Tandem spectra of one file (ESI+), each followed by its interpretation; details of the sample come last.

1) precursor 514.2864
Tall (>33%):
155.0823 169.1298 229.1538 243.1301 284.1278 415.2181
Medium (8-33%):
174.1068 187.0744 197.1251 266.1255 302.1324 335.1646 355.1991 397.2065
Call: C23H40N5O8+; most likely C23H39N5O8 as [M+H]+. No structure assigned. A better scan would help confirm this. Estimated probability 0.83. Eluted at 2.2 min.
Fragment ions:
- 155.0823: C7H11N2O2+
- 187.0744: C12H11O2+
- 197.1251: C5H17N4O4+
- 229.1538: C11H21N2O3+
- 243.1301: C6H19N4O6+
- 397.2065: C18H29N4O6+
- 415.2181: C18H31N4O7+ loss of C5H9NO

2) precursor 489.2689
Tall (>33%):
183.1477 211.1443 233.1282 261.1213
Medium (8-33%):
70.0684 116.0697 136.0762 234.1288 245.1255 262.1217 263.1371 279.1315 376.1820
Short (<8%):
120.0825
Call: [M+H]+ of C25H36N4O6; a weak lead is CC(C)CC(N)C(=O)N1CCCC1C(=O)NC(Cc1ccc(O)cc1)C(=O)N1CCCC1C(=O)O or something close to it. Likely class: Polypeptides. Estimated probability 0.52. Eluted at 2.4 min.
Structure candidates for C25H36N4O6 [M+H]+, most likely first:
- CC(C)CC(N)C(=O)N1CCCC1C(=O)NC(Cc1ccc(O)cc1)C(=O)N1CCCC1C(=O)O 0.34
- CCC(C)C(N)C(=O)N1CCCC1C(=O)NC(Cc1ccc(O)cc1)C(=O)N1CCCC1C(=O)O (in silico) 0.06
- something else 0.60
Fragment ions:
- 116.0697: C5H10NO2+
- 120.0825: C8H10N+
- 136.0762: C8H10NO+
- 183.1477: C10H19N2O+
- 211.1443: C11H19N2O2+
- 233.1282: C13H17N2O2+

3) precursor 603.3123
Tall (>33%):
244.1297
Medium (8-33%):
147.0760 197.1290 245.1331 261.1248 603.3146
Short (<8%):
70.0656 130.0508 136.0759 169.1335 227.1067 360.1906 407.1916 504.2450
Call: [M+H]+ of C29H42N6O8; probably CC(C)C(N)C(=O)N1CCCC1C(=O)NC(Cc1ccc(O)cc1)C(=O)N1CCCC1C(=O)NC(CCC(N)=O)C(=O)O or a near isomer. Likely class: Polypeptides. Estimated probability 0.76. Eluted at 2.0 min.
Structure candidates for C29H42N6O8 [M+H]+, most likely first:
- CC(C)C(N)C(=O)N1CCCC1C(=O)NC(Cc1ccc(O)cc1)C(=O)N1CCCC1C(=O)NC(CCC(N)=O)C(=O)O 0.76
- something else 0.24
Fragment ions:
- 70.0656: C4H8N+
- 136.0759: C8H10NO+
- 147.0760: C5H11N2O3+
- 169.1335: C9H17N2O+
- 197.1290: C10H17N2O2+
- 227.1067: C15H15O2+
- 244.1297: C10H18N3O4+
- 504.2450: C24H34N5O7+ loss of C5H9NO
- 603.3146: precursor

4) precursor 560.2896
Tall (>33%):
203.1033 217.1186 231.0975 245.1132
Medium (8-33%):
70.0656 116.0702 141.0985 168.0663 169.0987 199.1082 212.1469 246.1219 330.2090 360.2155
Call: C24H42N5O10+; most likely C24H41N5O10 as [M+H]+. No structure assigned. Likely class: Polypeptides. A better scan would help confirm this. Estimated probability 0.83. Eluted at 2.1 min.
Structure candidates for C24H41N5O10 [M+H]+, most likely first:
- CCC(C)C(NC(=O)C(CCC(=O)O)NC(=O)C(N)C(C)O)C(=O)N1CCCC1C(=O)NC(C(=O)O)C(C)O (in silico) 0.10
- CC(C)CC(NC(=O)C(CCC(=O)O)NC(=O)C(N)C(C)O)C(=O)N1CCCC1C(=O)NC(C(=O)O)C(C)O (in silico) 0.06
- something else 0.84
Fragment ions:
- 70.0656: C4H8N+
- 116.0702: C5H10NO2+
- 168.0663: C8H10NO3+
- 169.0987: C8H13N2O2+
- 199.1082: C9H15N2O3+
- 203.1033: C8H15N2O4+
- 217.1186: C9H17N2O4+
- 231.0975: C9H15N2O5+
- 245.1132: C10H17N2O5+

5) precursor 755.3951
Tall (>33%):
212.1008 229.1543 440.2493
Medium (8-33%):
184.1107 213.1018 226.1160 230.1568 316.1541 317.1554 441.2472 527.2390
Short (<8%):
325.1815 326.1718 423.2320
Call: C33H55N8O12+; most likely C33H54N8O12 as [M+H]+. No structure assigned. Estimated probability 0.86. Eluted at 2.5 min.
Fragment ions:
- 184.1107: C13H14N+

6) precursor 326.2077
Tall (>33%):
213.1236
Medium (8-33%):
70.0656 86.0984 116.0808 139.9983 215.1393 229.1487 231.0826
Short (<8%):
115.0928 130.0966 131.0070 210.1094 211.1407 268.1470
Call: C16H28N3O4+; most likely C16H27N3O4 as [M+H]+. No structure assigned. Estimated probability 0.83. Eluted at 1.9 min.
Structure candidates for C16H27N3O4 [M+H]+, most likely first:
- Ile-Pro-Pro, CCC(C)C(N)C(=O)N1CCCC1C(=O)N1CCCC1C(=O)O 0.38
- Leu-Pro-Pro, CC(C)CC(N)C(=O)N1CCCC1C(=O)N1CCCC1C(=O)O 0.33
- something else 0.29
Fragment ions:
- 70.0656: C4H8N+
- 116.0808: C4H10N3O+
- 130.0966: C5H12N3O+
- 131.0070: C3H3N2O4+
- 213.1236: C10H17N2O3+
- 215.1393: C10H19N2O3+

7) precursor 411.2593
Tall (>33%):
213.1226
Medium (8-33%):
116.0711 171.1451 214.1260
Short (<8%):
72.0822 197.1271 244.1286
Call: [M+H]+ of C20H34N4O5; a weak lead is CC(C)C(N)C(=O)NC(C(=O)N1CCCC1C(=O)N1CCCC1C(=O)O)C(C)C or something close to it. A better scan would help confirm this. Estimated probability 0.50. Eluted at 1.9 min.
Structure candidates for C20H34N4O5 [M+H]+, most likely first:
- CC(C)C(N)C(=O)NC(C(=O)N1CCCC1C(=O)N1CCCC1C(=O)O)C(C)C 0.50
- something else 0.50
Fragment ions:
- 116.0711: C5H10NO2+
- 213.1226: C10H17N2O3+
- 244.1286: C10H18N3O4+

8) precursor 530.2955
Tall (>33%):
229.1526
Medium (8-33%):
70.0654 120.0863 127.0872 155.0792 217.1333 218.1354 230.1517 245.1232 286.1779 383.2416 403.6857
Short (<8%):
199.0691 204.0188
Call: [M+H]+ of C27H39N5O6; a weak lead is CCC(C)C(NC(=O)C1CCCN1C(=O)CNC(=O)C1CCCN1C(=O)C(N)Cc1ccccc1)C(=O)O or something close to it. A better scan would help confirm this. Estimated probability 0.51. Eluted at 2.5 min.
Structure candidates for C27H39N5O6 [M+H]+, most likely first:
- CCC(C)C(NC(=O)C1CCCN1C(=O)CNC(=O)C1CCCN1C(=O)C(N)Cc1ccccc1)C(=O)O 0.29
- CC(C)CC(NC(=O)C1CCCN1C(=O)CNC(=O)C1CCCN1C(=O)C(N)Cc1ccccc1)C(=O)O (in silico) 0.07
- CCC(C)C(NC(=O)C1CCCN1C(=O)C(Cc1ccccc1)NC(=O)C1CCCN1C(=O)CN)C(=O)O 0.03
- something else 0.61
Fragment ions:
- 70.0654: C4H8N+
- 127.0872: C6H11N2O+
- 217.1333: C13H17N2O+
- 229.1526: C11H21N2O3+
- 245.1232: C9H17N4O4+

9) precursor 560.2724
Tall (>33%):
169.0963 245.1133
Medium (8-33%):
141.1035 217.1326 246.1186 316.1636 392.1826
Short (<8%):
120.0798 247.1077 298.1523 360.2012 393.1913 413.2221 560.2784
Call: [M+H]+ of C27H37N5O8; probably CC(N)C(=O)N1CCCC1C(=O)NC(Cc1ccccc1)C(=O)N1CCCC1C(=O)NC(CCC(=O)O)C(=O)O or a near isomer. Likely class: Polypeptides. Estimated probability 0.76. Eluted at 2.3 min.
Structure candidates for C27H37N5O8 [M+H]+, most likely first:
- CC(N)C(=O)N1CCCC1C(=O)NC(Cc1ccccc1)C(=O)N1CCCC1C(=O)NC(CCC(=O)O)C(=O)O 0.76
- something else 0.24
Fragment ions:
- 120.0798: C8H10N+
- 141.1035: C7H13N2O+
- 169.0963: C8H13N2O2+
- 217.1326: C13H17N2O+
- 245.1133: C10H17N2O5+

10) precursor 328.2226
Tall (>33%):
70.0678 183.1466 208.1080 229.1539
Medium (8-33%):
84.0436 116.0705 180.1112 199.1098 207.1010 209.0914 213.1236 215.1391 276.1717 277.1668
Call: C16H30N3O4+; most likely C16H29N3O4 as [M+H]+. No structure assigned. Estimated probability 0.94. Eluted at 2.1 min.
Structure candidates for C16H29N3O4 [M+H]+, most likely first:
- Diprotin B, CC(C)CC(NC(=O)C1CCCN1C(=O)C(N)C(C)C)C(=O)O 0.14
- CCC(C)C(NC(=O)C1CCCN1C(=O)C(N)C(C)C)C(=O)O 0.10
- something else 0.76
Fragment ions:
- 84.0436: C4H6NO+
- 116.0705: C5H10NO2+
- 213.1236: C10H17N2O3+
- 215.1391: C10H19N2O3+
- 229.1539: C11H21N2O3+ loss of C5H9NO
- 276.1717: C15H22N3O2+ loss of CH8O2

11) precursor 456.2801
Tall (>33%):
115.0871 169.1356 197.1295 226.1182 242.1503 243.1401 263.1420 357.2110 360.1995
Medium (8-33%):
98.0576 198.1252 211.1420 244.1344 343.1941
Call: C21H38N5O6+; most likely C21H37N5O6 as [M+H]+. No structure assigned. Estimated probability 0.77. Eluted at 2.3 min.
Structure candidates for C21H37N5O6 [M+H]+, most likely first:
- CC(C)CC(NC(=O)C(CCC(N)=O)NC(=O)C1CCCN1C(=O)C(N)C(C)C)C(=O)O (in silico) 0.07
- CCC(C)C(NC(=O)C(CCC(N)=O)NC(=O)C1CCCN1C(=O)C(N)C(C)C)C(=O)O (in silico) 0.04
- something else 0.89
Fragment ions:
- 115.0871: C5H11N2O+
- 197.1295: C10H17N2O2+
- 226.1182: C10H16N3O3+
- 242.1503: C11H20N3O3+
- 243.1401: C16H19O2+
- 244.1344: C15H18NO2+
- 343.1941: C15H27N4O5+
- 357.2110: C16H29N4O5+ loss of C5H9NO

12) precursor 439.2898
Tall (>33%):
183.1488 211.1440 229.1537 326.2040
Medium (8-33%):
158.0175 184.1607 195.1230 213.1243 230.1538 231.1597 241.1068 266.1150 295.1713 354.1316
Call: C22H39N4O5+; most likely C22H38N4O5 as [M+H]+. No structure assigned. Likely class: Polypeptides. A better scan would help confirm this. Estimated probability 0.86. Eluted at 2.2 min.
Structure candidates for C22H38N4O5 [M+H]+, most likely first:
- CCC(C)C(N)C(=O)N1CCCC1C(=O)NC(CC(C)C)C(=O)N1CCCC1C(=O)O (in silico) 0.06
- CC(C)CC(N)C(=O)N1CCCC1C(=O)NC(CC(C)C)C(=O)N1CCCC1C(=O)O (in silico) 0.05
- CCC(C)C(NC(=O)C1CCCN1C(=O)C(N)CC(C)C)C(=O)N1CCCC1C(=O)O (in silico) 0.03
- something else 0.86
Fragment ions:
- 183.1488: C10H19N2O+
- 211.1440: C11H19N2O2+
- 213.1243: C10H17N2O3+
- 229.1537: C11H21N2O3+
- 230.1538: C15H20NO+
- 266.1150: C12H16N3O4+
- 295.1713: C20H23O2+
- 326.2040: C16H28N3O4+

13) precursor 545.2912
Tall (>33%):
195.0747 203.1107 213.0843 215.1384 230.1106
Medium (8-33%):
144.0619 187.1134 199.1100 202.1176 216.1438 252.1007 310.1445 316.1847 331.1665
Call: C23H41N6O9+; most likely C23H40N6O9 as [M+H]+. No structure assigned. A better scan would help confirm this. Estimated probability 0.73. Eluted at 1.8 min.
Structure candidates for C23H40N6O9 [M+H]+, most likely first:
- CC(C)C(NC(=O)C1CCCN1C(=O)C(NC(=O)C(CCC(N)=O)NC(=O)C(N)C(C)O)C(C)O)C(=O)O (in silico) 0.11
- something else 0.89
Fragment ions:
- 187.1134: C13H15O+
- 202.1176: C8H16N3O3+
- 215.1384: C10H19N2O3+

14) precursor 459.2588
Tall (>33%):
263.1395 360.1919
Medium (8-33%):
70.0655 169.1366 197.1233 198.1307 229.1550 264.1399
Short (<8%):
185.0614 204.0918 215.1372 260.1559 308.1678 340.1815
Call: C24H35N4O5+; most likely C24H34N4O5 as [M+H]+. No structure assigned. Estimated probability 0.70. Eluted at 2.4 min.
Structure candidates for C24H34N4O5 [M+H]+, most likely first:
- CC(C)C(N)C(=O)N1CCCC1C(=O)N1CCCC1C(=O)NC(Cc1ccccc1)C(=O)O (in silico) 0.11
- CC(C)C(NC(=O)C1CCCN1)C(=O)N1CCCC1C(=O)NC(Cc1ccccc1)C(=O)O (in silico) 0.04
- something else 0.85
Fragment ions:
- 70.0655: C4H8N+
- 185.0614: C12H9O2+
- 197.1233: C5H17N4O4+
- 215.1372: C10H19N2O3+
- 229.1550: C11H21N2O3+
- 263.1395: C14H19N2O3+
- 308.1678: C20H22NO2+
- 340.1815: C23H22N3+
- 360.1919: C19H26N3O4+ loss of C5H9NO

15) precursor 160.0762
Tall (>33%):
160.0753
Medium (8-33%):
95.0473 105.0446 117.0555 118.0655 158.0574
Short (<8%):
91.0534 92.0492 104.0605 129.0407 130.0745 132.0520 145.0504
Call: C10H10NO+; most likely C10H9NO as [M+H]+. No structure assigned. Estimated probability 0.90. Eluted at 2.0 min.
Structure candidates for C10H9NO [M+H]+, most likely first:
- Hydroxymethylquinoline, Cc1cc(O)c2ccccc2n1 0.39
- 1-isocyanato-2-prop-1-en-2-ylbenzene, C=C(C)c1ccccc1N=C=O 0.04
- something else 0.57
Fragment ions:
- 91.0534: C7H7+ loss of C3H3NO
- 92.0492: C6H6N+ loss of C4H4O
- 95.0473: C6H7O+ loss of C4H3N
- 118.0655: C8H8N+ loss of C2H2O
- 160.0753: precursor

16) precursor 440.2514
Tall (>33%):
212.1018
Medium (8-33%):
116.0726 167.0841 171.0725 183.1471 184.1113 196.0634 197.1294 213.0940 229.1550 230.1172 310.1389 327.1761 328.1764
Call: C20H34N5O6+; most likely C20H33N5O6 as [M+H]+. No structure assigned. A better scan would help confirm this. Estimated probability 0.84. Eluted at 2.0 min.
Structure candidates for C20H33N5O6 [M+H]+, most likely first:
- CCC(C)C(N)C(=O)N1CCCC1C(=O)NC(CC(N)=O)C(=O)N1CCCC1C(=O)O (in silico) 0.05
- CC(C)CC(N)C(=O)N1CCCC1C(=O)NC(CC(N)=O)C(=O)N1CCCC1C(=O)O (in silico) 0.05
- something else 0.90
Fragment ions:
- 167.0841: C13H11+
- 184.1113: C13H14N+
- 197.1294: C10H17N2O2+
- 212.1018: C9H14N3O3+
- 229.1550: C11H21N2O3+
- 230.1172: C14H16NO2+
- 310.1389: C14H20N3O5+

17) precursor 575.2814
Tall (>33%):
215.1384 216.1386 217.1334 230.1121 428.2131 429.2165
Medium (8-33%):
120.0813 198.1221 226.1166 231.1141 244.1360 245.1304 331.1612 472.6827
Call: [M+H]+ of C27H38N6O8; probably NC(=O)CCC(NC(=O)C1CCCN1C(=O)C1CCCN1C(=O)C(N)Cc1ccccc1)C(=O)NC(CO)C(=O)O or a near isomer. Likely class: Polypeptides. A better scan would help confirm this. Estimated probability 0.71. Eluted at 2.0 min.
Structure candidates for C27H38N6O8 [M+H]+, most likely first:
- NC(=O)CCC(NC(=O)C1CCCN1C(=O)C1CCCN1C(=O)C(N)Cc1ccccc1)C(=O)NC(CO)C(=O)O 0.71
- something else 0.29
Fragment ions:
- 120.0813: C8H10N+
- 215.1384: C10H19N2O3+
- 216.1386: C14H18NO+
- 217.1334: C13H17N2O+
- 244.1360: C15H18NO2+

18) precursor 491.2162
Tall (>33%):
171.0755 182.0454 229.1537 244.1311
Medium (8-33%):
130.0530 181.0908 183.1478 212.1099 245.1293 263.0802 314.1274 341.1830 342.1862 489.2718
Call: C20H35N4O8S+; most likely C20H34N4O8S as [M+H]+. No structure assigned. Likely class: Polypeptides. A better scan would help confirm this. Estimated probability 0.88. Eluted at 1.9 min.
Fragment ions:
- 171.0755: C7H11N2O3+
- 181.0908: C7H17O3S+
- 182.0454: C8H8NO4+
- 183.1478: C10H19N2O+
- 212.1099: C11H18NOS+
- 229.1537: C11H21N2O3+
- 314.1274: C11H24NO7S+

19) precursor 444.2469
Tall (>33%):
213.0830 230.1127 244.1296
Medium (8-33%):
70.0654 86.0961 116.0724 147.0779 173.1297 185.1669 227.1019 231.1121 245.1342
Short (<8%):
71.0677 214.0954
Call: C19H34N5O7+; most likely C19H33N5O7 as [M+H]+. No structure assigned. A better scan would help confirm this. Estimated probability 0.90. Eluted at 1.7 min.
Structure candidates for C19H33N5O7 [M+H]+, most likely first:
- CC(C)C(NC(=O)C(N)C(C)O)C(=O)N1CCCC1C(=O)NC(CCC(N)=O)C(=O)O (in silico) 0.07
- CCC(C)C(NC(=O)C(N)CO)C(=O)N1CCCC1C(=O)NC(CCC(N)=O)C(=O)O (in silico) 0.05
- something else 0.88
Fragment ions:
- 70.0654: C4H8N+
- 86.0961: C5H12N+
- 116.0724: C5H10NO2+
- 147.0779: C5H11N2O3+
- 173.1297: C8H17N2O2+
- 185.1669: C10H21N2O+
- 213.0830: C4H13N4O6+
- 227.1019: C10H15N2O4+
- 230.1127: C9H16N3O4+
- 231.1121: C13H15N2O2+
- 244.1296: C10H18N3O4+

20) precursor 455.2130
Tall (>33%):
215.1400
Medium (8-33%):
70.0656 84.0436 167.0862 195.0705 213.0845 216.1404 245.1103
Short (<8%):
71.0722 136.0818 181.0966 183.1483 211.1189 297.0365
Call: C20H31N4O8+; most likely C20H30N4O8 as [M+H]+. No structure assigned. A better scan would help confirm this. Estimated probability 0.82. Eluted at 2.0 min.
Structure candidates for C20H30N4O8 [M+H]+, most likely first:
- CC(C)C(NC(=O)C1CCCN1C(=O)C(CCC(=O)O)NC(=O)C1CCC(=O)N1)C(=O)O (in silico) 0.13
- something else 0.87
Fragment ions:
- 70.0656: C4H8N+
- 84.0436: C4H6NO+
- 167.0862: C13H11+
- 181.0966: C9H13N2O2+
- 183.1483: C10H19N2O+
- 195.0705: C4H11N4O5+
- 215.1400: C10H19N2O3+
- 297.0365: C11H9N2O8+

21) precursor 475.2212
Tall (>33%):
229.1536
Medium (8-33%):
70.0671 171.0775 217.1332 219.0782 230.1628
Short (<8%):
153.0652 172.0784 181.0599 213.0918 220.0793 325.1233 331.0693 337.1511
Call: C20H35N4O7S+; most likely C20H34N4O7S as [M+H]+. No structure assigned. A better scan would help confirm this. Estimated probability 0.80. Eluted at 2.4 min.
Fragment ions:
- 153.0652: C7H9N2O2+
- 171.0775: C7H11N2O3+
- 181.0599: C8H9N2O3+
- 217.1332: C13H17N2O+
- 229.1536: C11H21N2O3+
- 325.1233: C15H21N2O4S+
- 331.0693: C11H15N4O6S+

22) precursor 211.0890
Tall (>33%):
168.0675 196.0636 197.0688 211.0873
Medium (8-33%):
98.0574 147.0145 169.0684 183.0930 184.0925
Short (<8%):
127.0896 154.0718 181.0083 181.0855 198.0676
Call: Tentatively Pyocyanin, C[n+]1c2ccccc2nc2c([O-])cccc21 (C13H10N2O, [M+H]+). A better scan would help confirm this. Estimated probability 0.54. Eluted at 1.7 min.
Structure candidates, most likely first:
- Pyocyanin, C[n+]1c2ccccc2nc2c([O-])cccc21 as [M+H]+ 0.54
- C[n+]1c2ccccc2nc2cc(O)ccc21 as [M]+ 0.07
- something else 0.39
Fragment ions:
- 183.0930: C12H11N2+ loss of CO
- 197.0688: C12H9N2O+ loss of CH2
- 211.0873: precursor

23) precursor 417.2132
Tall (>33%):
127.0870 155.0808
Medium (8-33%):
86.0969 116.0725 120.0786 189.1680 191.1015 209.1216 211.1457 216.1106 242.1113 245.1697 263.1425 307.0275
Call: Tentative composition C21H29N4O5+. Estimated probability 0.58. Eluted at 2.3 min.
Structure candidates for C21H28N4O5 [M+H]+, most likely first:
- NC(Cc1ccccc1)C(=O)N1CCCC1C(=O)NCC(=O)N1CCCC1C(=O)O 0.31
- NCC(=O)N1CCCC1C(=O)NC(Cc1ccccc1)C(=O)N1CCCC1C(=O)O (in silico) 0.03
- something else 0.66
Fragment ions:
- 86.0969: C5H12N+
- 116.0725: C5H10NO2+
- 127.0870: C6H11N2O+
- 155.0808: C7H11N2O2+
- 191.1015: C7H15N2O4+
- 242.1113: C10H16N3O4+
- 263.1425: C19H19O+

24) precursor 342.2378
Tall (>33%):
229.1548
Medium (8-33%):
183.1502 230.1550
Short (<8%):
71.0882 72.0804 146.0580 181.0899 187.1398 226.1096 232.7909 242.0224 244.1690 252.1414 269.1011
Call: [M+H]+ of C17H31N3O4; probably diprotin A, CCC(C)C(N)C(=O)N1CCCC1C(=O)NC(C(=O)O)C(C)CC or a near isomer. Estimated probability 0.87. Eluted at 2.3 min.
Structure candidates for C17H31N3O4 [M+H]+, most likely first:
- diprotin A, CCC(C)C(N)C(=O)N1CCCC1C(=O)NC(C(=O)O)C(C)CC 0.37
- Ile-Pro-Leu, CCC(C)C(N)C(=O)N1CCCC1C(=O)NC(CC(C)C)C(=O)O 0.06
- Leu-Pro-Ile, CCC(C)C(NC(=O)C1CCCN1C(=O)C(N)CC(C)C)C(=O)O 0.05
- something else 0.52
Fragment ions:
- 183.1502: C10H19N2O+
- 226.1096: C11H16NO4+
- 229.1548: C11H21N2O3+
- 230.1550: C15H20NO+
- 244.1690: C16H22NO+ loss of CH10N2O3

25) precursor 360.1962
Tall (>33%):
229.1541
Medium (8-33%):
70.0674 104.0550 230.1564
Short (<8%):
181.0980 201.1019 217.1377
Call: C16H30N3O4S+; most likely C16H29N3O4S as [M+H]+. No structure assigned. Estimated probability 0.90. Eluted at 2.3 min.
Structure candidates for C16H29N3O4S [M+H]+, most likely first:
- Met-Pro-Ile, CCC(C)C(NC(=O)C1CCCN1C(=O)C(N)CCSC)C(=O)O 0.26
- Met-Pro-Leu, CSCCC(N)C(=O)N1CCCC1C(=O)NC(CC(C)C)C(=O)O 0.21
- something else 0.53
Fragment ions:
- 181.0980: C9H13N2O2+
- 217.1377: C10H21N2OS+
- 229.1541: C11H21N2O3+

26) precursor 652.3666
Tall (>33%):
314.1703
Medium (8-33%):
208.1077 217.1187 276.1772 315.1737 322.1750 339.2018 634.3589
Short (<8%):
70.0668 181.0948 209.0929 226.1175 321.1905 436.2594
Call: C30H50N7O9+; most likely C30H49N7O9 as [M+H]+. No structure assigned. Likely class: Polypeptides. Estimated probability 0.89. Eluted at 2.0 min.
Structure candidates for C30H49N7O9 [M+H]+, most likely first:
- CC(C)CC(NC(=O)C1CCCN1C(=O)C(N)CCC(N)=O)C(=O)N1CCCC1C(=O)N1CCCC1C(=O)NC(C(=O)O)C(C)O (in silico) 0.13
- something else 0.87
Fragment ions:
- 70.0668: C4H8N+
- 208.1077: C10H14N3O2+
- 209.0929: C10H13N2O3+
- 226.1175: C10H16N3O3+
- 634.3589: C30H48N7O8+ loss of H2O

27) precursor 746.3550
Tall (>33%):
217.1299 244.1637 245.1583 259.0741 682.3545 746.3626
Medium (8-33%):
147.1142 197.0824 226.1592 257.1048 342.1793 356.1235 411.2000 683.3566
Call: C35H52N7O9S+; most likely C35H51N7O9S as [M+H]+. No structure assigned. A better scan would help confirm this. Estimated probability 0.72. Eluted at 2.2 min.
Structure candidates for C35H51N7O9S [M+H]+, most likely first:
- CS(=O)CCC(NC(=O)C1CCC(=O)N1)C(=O)N1CCCC1C(=O)NC(Cc1ccccc1)C(=O)N1CCCC1C(=O)NC(CCCCN)C(=O)O (in silico) 0.14
- something else 0.86
Fragment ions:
- 147.1142: C6H15N2O2+
- 217.1299: C8H17N4O3+
- 226.1592: C16H20N+
- 244.1637: C11H22N3O3+
- 746.3626: precursor

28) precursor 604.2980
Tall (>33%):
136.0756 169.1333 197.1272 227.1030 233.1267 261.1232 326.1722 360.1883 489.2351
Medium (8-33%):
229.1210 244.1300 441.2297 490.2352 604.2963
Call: [M+H]+ of C29H41N5O9; a weak lead is beta-casochemotide-1, CC(C)C(NC(=O)C1CCCN1C(=O)C(N)Cc1ccc(O)cc1)C(=O)NC(CCC(=O)O)C(=O)N1CCCC1C(=O)O or something close to it. Likely class: Polypeptides. A better scan would help confirm this. Estimated probability 0.51. Eluted at 2.2 min.
Structure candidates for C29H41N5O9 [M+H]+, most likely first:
- beta-casochemotide-1, CC(C)C(NC(=O)C1CCCN1C(=O)C(N)Cc1ccc(O)cc1)C(=O)NC(CCC(=O)O)C(=O)N1CCCC1C(=O)O 0.37
- something else 0.63
Fragment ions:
- 136.0756: C8H10NO+
- 169.1333: C9H17N2O+
- 197.1272: C10H17N2O2+
- 227.1030: C10H15N2O4+
- 229.1210: C15H17O2+
- 244.1300: C10H18N3O4+
- 261.1232: C14H17N2O3+
- 489.2351: C24H33N4O7+
- 604.2963: precursor

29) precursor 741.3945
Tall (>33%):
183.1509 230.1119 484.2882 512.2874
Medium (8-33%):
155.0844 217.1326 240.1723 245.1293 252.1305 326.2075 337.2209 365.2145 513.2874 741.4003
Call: [M+H]+ of C36H52N8O9; a weak lead is CCC(C)C(NC(=O)C1CCCN1C(=O)CNC(=O)C1CCCN1C(=O)C(N)Cc1ccccc1)C(=O)N1CCCC1C(=O)NC(CC(N)=O)C(=O)O or something close to it. Estimated probability 0.51. Eluted at 2.5 min.
Structure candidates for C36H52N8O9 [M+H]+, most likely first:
- CCC(C)C(NC(=O)C1CCCN1C(=O)CNC(=O)C1CCCN1C(=O)C(N)Cc1ccccc1)C(=O)N1CCCC1C(=O)NC(CC(N)=O)C(=O)O 0.51
- CC(C)CC(NC(=O)C1CCCN1C(=O)CNC(=O)C1CCCN1C(=O)C(N)Cc1ccccc1)C(=O)N1CCCC1C(=O)NC(CC(N)=O)C(=O)O (in silico) 0.03
- something else 0.46
Fragment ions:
- 155.0844: C12H11+
- 183.1509: C10H19N2O+
- 217.1326: C13H17N2O+
- 252.1305: C7H18N5O5+
- 741.4003: precursor

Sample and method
Species: Pseudomonas aeruginosa
Acquired on: microTOF LC
Study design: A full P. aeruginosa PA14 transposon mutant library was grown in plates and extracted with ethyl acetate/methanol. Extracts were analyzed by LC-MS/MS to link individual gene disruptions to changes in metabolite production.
Extract: ethyl acetate/methanol
Strain: PA14
Genotype: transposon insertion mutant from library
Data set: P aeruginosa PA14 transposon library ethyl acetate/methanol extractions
